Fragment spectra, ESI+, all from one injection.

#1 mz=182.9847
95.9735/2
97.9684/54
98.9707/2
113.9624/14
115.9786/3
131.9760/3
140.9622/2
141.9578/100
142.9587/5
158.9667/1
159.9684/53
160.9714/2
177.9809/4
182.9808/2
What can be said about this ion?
Reads as inorganic or metal-containing ion. Eluted at 13.6 min.

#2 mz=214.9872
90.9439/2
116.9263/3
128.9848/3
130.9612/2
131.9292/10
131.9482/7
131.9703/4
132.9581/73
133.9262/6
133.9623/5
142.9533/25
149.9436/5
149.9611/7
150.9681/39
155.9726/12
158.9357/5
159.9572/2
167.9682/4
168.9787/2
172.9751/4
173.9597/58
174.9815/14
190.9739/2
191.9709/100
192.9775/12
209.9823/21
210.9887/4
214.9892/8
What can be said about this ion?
Reads as inorganic or metal-containing ion. Eluted at 13.6 min.

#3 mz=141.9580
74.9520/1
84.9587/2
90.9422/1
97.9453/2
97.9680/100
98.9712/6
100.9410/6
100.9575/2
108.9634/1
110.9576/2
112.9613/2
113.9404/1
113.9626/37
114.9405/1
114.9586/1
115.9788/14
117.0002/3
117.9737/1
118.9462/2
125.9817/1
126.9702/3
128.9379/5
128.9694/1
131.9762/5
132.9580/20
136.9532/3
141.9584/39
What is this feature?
Reads as inorganic or metal-containing ion. Eluted at 13.6 min.

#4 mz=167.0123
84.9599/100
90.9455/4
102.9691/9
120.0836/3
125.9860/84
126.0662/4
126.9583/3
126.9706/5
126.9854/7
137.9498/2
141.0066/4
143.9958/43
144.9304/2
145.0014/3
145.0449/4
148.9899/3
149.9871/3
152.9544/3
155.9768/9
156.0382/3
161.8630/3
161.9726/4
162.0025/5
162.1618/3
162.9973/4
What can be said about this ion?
Reads as inorganic or metal-containing ion. Eluted at 13.6 min.

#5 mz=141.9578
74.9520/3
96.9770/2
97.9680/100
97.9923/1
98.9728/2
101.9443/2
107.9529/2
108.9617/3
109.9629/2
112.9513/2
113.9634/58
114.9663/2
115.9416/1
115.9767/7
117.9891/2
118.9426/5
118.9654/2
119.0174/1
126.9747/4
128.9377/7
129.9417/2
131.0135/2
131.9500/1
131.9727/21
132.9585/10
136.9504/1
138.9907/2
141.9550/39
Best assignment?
Reads as inorganic or metal-containing ion. Eluted at 13.6 min.

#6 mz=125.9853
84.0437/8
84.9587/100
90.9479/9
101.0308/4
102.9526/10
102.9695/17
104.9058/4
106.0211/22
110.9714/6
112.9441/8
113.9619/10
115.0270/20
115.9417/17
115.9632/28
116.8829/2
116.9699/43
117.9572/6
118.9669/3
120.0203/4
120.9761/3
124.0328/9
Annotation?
Reads as inorganic or metal-containing ion. Eluted at 13.7 min.

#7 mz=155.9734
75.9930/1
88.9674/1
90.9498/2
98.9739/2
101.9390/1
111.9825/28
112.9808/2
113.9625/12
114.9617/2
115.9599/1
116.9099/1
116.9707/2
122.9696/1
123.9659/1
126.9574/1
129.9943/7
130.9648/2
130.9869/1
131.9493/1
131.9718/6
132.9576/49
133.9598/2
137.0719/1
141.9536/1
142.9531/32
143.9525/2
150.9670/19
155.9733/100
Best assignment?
Reads as inorganic or metal-containing ion. Eluted at 13.7 min.

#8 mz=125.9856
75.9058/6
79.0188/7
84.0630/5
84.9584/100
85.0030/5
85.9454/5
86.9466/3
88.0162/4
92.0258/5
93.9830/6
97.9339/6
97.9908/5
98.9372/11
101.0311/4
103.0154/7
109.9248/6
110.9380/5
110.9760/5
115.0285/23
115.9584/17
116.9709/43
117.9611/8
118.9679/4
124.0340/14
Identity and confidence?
Reads as inorganic or metal-containing ion. Eluted at 13.7 min.

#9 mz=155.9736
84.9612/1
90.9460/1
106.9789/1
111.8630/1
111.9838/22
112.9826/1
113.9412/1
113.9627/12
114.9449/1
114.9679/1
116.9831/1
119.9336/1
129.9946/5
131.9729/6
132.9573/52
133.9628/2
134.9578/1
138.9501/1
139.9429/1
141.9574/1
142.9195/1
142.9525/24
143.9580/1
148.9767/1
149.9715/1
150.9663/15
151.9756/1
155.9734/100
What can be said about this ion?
Reads as inorganic or metal-containing ion. Eluted at 13.7 min.

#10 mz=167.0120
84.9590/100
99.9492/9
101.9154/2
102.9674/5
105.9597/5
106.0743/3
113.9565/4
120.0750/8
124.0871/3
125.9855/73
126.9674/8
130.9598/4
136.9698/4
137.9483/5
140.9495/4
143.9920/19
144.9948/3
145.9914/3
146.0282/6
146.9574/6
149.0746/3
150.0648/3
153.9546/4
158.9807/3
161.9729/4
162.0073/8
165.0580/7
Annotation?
Likely calcium adduct ion: CaC5H7N2O2+. This scan alone may not settle the call. Eluted at 13.7 min.

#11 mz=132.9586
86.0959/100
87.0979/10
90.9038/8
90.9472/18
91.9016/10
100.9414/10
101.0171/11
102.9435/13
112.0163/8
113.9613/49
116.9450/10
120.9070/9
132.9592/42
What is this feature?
Reads as inorganic or metal-containing ion. Eluted at 13.7 min.

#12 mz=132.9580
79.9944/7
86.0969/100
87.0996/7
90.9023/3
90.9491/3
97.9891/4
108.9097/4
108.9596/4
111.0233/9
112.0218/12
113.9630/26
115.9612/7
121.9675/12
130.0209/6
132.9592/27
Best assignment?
Reads as inorganic or metal-containing ion. Eluted at 13.7 min.

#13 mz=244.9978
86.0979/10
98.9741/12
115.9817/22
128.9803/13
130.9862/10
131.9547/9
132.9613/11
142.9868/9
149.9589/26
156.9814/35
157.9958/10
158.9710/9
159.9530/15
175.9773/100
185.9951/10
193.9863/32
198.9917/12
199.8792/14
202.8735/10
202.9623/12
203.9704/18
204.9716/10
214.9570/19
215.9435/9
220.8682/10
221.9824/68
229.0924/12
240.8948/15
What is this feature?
Reads as inorganic or metal-containing ion. This scan alone may not settle the call. Eluted at 13.7 min.

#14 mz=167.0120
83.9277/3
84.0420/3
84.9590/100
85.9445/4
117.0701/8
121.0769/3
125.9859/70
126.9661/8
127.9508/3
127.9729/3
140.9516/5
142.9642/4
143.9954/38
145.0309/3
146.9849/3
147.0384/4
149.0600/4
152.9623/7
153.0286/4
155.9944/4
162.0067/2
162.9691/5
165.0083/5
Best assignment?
Likely calcium adduct ion: CaC5H7N2O2+. This scan alone may not settle the call. Eluted at 13.7 min.

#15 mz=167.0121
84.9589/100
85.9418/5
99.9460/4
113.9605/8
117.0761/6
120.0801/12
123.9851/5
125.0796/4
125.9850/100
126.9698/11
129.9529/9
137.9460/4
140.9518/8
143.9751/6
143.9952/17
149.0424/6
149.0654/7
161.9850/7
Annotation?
Likely calcium adduct ion: CaC5H7N2O2+. This scan alone may not settle the call. Eluted at 13.7 min.

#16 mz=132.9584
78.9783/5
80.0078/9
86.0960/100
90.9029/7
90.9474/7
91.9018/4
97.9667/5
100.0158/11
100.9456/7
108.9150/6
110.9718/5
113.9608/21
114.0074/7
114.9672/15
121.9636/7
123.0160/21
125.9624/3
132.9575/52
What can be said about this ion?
Likely iron adduct ion: FeC2H5O3+. This scan alone may not settle the call. Eluted at 13.7 min.

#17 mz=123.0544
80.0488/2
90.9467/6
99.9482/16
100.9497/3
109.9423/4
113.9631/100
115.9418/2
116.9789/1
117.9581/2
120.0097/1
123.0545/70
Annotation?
Tentative composition C6H7N2O+. Much of the strong signal is not assigned to this ion. Eluted at 13.8 min.

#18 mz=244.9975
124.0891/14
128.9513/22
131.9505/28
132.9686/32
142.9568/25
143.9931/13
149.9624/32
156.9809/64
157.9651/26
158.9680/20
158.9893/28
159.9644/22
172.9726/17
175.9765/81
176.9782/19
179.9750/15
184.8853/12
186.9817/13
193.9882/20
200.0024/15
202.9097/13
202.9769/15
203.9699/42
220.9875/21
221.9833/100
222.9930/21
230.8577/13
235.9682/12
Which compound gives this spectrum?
Reads as inorganic or metal-containing ion. This scan alone may not settle the call. Eluted at 13.8 min.

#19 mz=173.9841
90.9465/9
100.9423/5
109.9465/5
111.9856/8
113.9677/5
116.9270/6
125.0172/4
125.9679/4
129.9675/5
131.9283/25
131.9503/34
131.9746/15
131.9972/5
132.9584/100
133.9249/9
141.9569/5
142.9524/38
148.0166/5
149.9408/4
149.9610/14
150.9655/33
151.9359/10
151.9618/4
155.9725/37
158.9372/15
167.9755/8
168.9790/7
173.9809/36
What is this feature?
Tentative composition C5H4NO4S+. This scan alone may not settle the call. Eluted at 13.8 min.

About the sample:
Sample origin: Mus musculus
Mass spectrometer: maXis
Study: CalTech murine model autism study
